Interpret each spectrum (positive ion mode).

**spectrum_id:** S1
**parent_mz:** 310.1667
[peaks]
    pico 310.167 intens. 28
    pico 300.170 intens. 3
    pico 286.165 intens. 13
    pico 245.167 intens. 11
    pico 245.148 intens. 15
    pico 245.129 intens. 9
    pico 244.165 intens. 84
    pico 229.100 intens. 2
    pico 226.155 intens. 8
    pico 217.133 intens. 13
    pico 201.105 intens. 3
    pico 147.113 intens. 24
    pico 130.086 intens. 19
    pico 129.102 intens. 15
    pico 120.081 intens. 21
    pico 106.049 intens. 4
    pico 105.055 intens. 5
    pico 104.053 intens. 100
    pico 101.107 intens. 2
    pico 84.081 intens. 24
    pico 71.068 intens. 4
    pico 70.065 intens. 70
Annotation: Fragments with one fitting formula: 130.086 C6H12NO2+, 129.102 C6H13N2O+, 120.081 C8H10N+, 84.081 C5H10N+, 70.065 C4H8N+. Often a marker: 120.081 (phenylalanine immonium), 84.081 (lysine or pipecolate immonium), 70.065 (proline immonium); isomers are possible. Ranked ion formulas (unconfirmed): C13H28NO5S+ (score 0.13, explains 54%). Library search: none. It comes off at 3.6 min.

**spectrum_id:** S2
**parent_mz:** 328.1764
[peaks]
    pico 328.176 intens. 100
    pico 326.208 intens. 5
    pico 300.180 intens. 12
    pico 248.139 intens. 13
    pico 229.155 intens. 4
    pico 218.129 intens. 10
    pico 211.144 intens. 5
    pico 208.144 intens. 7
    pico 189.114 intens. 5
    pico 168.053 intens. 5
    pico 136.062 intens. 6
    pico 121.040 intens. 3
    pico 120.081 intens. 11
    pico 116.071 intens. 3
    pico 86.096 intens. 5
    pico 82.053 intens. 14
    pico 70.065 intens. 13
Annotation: Precursor loses CO to 300.180. Fragments with one fitting formula: 120.081 C8H10N+, 86.096 C5H12N+, 70.065 C4H8N+. Often a marker: 120.081 (phenylalanine immonium), 86.096 (leucine or isoleucine immonium), 70.065 (proline immonium); isomers are possible. No formula scored well. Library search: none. It comes off at 3.7 min.

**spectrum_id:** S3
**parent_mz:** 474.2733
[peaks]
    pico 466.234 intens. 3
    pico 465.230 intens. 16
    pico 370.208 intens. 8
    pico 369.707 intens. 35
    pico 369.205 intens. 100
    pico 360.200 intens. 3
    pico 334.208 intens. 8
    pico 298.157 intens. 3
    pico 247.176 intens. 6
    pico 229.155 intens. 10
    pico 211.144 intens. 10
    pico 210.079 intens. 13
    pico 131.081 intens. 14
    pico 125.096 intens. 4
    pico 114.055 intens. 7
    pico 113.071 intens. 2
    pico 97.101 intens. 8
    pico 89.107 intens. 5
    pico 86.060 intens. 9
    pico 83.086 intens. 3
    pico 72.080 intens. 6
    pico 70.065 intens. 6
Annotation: Fragments with one fitting formula: 114.055 C5H8NO2+, 97.101 C7H13+, 89.107 C4H13N2+, 86.060 C4H8NO+, 72.080 C4H10N+, 70.065 C4H8N+. No formula scored well. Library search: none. It comes off at 3.4 min.

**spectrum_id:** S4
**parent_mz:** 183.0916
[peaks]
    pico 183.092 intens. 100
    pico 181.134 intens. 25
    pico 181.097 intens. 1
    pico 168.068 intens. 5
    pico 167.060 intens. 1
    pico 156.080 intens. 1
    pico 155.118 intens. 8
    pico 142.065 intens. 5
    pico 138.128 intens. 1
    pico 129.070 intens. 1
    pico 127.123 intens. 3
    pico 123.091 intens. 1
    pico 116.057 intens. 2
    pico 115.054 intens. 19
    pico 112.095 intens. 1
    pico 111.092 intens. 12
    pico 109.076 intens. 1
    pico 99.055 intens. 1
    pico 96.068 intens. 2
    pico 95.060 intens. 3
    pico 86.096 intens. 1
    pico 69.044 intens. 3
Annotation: Likely Harman, Cc1nccc2c1[nH]c1ccccc12 (C12H10N2, [M+H]+). It comes off at 3.4 min.

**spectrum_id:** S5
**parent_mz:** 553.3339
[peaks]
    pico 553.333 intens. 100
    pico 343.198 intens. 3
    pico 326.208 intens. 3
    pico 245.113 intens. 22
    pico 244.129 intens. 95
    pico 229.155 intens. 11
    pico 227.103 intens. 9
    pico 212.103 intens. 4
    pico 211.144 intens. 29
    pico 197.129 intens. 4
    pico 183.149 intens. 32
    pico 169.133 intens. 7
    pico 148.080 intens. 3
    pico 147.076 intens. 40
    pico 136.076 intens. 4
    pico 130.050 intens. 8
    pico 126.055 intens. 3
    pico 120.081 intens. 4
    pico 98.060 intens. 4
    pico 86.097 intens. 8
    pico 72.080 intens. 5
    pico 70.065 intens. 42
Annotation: Tentatively CC(C)CC(N)C(=O)N1CCCC1C(=O)NC(C(=O)N1CCCC1C(=O)NC(CCC(N)=O)C(=O)O)C(C)C or a related isomer (C26H44N6O7, [M+H]+). (p = 0.53). It comes off at 3.5 min.
Assigned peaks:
  70.065 = C4H8N+
  72.080 = C4H10N+
  86.097 = C5H12N+
  98.060 = C5H8NO+
  120.081 = C8H10N+
  130.050 = C5H8NO3+
  136.076 = C8H10NO+
  147.076 = C5H11N2O3+
  169.133 = C9H17N2O+
  183.149 = C10H19N2O+
  211.144 = C11H19N2O2+
  229.155 = C11H21N2O3+
  244.129 = C10H18N3O4+
  553.333 = precursor
Candidates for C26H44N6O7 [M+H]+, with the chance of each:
  CC(C)CC(N)C(=O)N1CCCC1C(=O)NC(C(=O)N1CCCC1C(=O)NC(CCC(N)=O)C(=O)O)C(C)C: 0.53
  other: 0.47

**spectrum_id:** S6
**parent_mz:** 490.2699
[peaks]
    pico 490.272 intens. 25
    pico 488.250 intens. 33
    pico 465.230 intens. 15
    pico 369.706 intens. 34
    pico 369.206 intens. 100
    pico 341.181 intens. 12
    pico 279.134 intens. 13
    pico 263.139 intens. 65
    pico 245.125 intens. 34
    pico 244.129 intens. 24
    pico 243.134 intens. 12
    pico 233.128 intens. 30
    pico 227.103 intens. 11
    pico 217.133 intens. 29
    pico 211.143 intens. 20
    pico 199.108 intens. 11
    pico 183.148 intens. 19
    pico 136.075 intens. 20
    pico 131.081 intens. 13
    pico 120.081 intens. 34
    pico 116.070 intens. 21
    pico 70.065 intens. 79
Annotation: Fragments with one fitting formula: 136.075 C8H10NO+, 120.081 C8H10N+, 116.070 C5H10NO2+, 70.065 C4H8N+. Often a marker: 136.075 (tyrosine immonium), 120.081 (phenylalanine immonium), 70.065 (proline immonium); isomers are possible. No formula scored well. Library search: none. It comes off at 3.4 min.

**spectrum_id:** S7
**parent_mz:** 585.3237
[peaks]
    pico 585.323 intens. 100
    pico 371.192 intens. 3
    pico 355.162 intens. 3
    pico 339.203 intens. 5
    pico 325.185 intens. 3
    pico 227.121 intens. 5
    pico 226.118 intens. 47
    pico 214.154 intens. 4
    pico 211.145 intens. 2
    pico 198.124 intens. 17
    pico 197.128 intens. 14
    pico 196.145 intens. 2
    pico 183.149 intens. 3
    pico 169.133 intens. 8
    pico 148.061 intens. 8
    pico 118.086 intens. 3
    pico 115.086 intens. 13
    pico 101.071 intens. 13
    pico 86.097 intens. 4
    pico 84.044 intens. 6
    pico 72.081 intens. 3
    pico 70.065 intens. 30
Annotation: Tentatively CC(C)CC(NC(=O)C(CCC(N)=O)NC(=O)C1CCCN1C(=O)C(N)C(C)C)C(=O)NC(CCC(=O)O)C(=O)O or a related isomer (C26H44N6O9, [M+H]+). Likely class: Polypeptides. (p = 0.52). It comes off at 3.6 min.
Assigned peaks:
  70.065 = C4H8N+
  72.081 = C4H10N+
  84.044 = C4H6NO+
  86.097 = C5H12N+
  101.071 = C4H9N2O+
  115.086 = C5H11N2O+
  118.086 = C5H12NO2+
  169.133 = C9H17N2O+
  183.149 = C10H19N2O+
  197.128 = C10H17N2O2+
  198.124 = C9H16N3O2+
  214.154 = C10H20N3O2+
  226.118 = C10H16N3O3+
  371.192 = C16H27N4O6+
  585.323 = precursor
Candidates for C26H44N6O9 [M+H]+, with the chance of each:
  CC(C)CC(NC(=O)C(CCC(N)=O)NC(=O)C1CCCN1C(=O)C(N)C(C)C)C(=O)NC(CCC(=O)O)C(=O)O: 0.13
  other: 0.87

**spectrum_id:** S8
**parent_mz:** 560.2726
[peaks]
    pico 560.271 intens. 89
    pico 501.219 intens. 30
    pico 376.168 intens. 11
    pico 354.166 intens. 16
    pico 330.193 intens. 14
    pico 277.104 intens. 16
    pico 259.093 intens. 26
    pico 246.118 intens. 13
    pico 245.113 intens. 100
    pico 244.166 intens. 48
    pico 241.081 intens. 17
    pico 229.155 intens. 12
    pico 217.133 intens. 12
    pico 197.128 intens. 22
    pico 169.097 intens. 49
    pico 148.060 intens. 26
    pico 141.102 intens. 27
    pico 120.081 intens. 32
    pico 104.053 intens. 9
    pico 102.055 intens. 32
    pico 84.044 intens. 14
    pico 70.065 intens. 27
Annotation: Likely CC(N)C(=O)N1CCCC1C(=O)NC(Cc1ccccc1)C(=O)N1CCCC1C(=O)NC(CCC(=O)O)C(=O)O or a close isomer (C27H37N5O8, [M+H]+). This scan alone may not settle the call. (p = 0.72). It comes off at 3.6 min.
Assigned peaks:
  70.065 = C4H8N+
  84.044 = C4H6NO+
  102.055 = C4H8NO2+
  120.081 = C8H10N+
  141.102 = C7H13N2O+
  169.097 = C8H13N2O2+
  197.128 = C10H17N2O2+
  217.133 = C13H17N2O+
  229.155 = C11H21N2O3+
  241.081 = C10H13N2O5+
  245.113 = C10H17N2O5+
  259.093 = C13H13N3O3+•
  277.104 = C13H15N3O4+•
  501.219 = C26H33N2O8+ (loss of CH5N3)
  560.271 = precursor
Candidates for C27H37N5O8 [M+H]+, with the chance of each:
  CC(N)C(=O)N1CCCC1C(=O)NC(Cc1ccccc1)C(=O)N1CCCC1C(=O)NC(CCC(=O)O)C(=O)O: 0.72
  other: 0.28

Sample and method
Sample origin: Burkholderia
Mass spectrometer: impact
Time: 24 h
Extract: solid-phase extraction
Medium: LB
Strain: Burkholderia cenocepacia K56-2
Data set: Burkholderia trimethoprim LB
Tags: Burkholderia, Trimethoprim
